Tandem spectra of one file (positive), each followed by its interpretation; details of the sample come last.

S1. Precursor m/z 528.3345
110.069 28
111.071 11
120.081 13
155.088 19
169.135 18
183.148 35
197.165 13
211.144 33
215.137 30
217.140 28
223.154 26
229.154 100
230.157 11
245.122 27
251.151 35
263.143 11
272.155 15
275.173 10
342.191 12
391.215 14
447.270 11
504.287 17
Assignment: Fragments with one fitting formula: 120.081 C8H10N+. It comes off at 5.2 min.

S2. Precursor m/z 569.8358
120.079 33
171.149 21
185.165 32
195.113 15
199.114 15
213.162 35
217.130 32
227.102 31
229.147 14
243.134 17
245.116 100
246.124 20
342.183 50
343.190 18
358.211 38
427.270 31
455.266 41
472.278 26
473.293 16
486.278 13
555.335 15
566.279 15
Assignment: No annotation. It comes off at 5.2 min.

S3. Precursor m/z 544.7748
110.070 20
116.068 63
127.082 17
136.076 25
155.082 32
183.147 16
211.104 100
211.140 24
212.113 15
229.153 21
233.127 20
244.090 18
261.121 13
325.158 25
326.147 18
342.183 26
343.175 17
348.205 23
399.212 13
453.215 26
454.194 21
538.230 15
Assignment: Fragments with one fitting formula: 136.076 C8H10NO+. Commonly read as 136.076 (tyrosine immonium), though other structures fit. It comes off at 5.2 min.

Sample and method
Sample origin: Staphylococcus aureus
Acquired on: impact
Run details: method: positive polarity, MS2; time: 3.00 h; strain: D592; medium: CA-MHB
Title: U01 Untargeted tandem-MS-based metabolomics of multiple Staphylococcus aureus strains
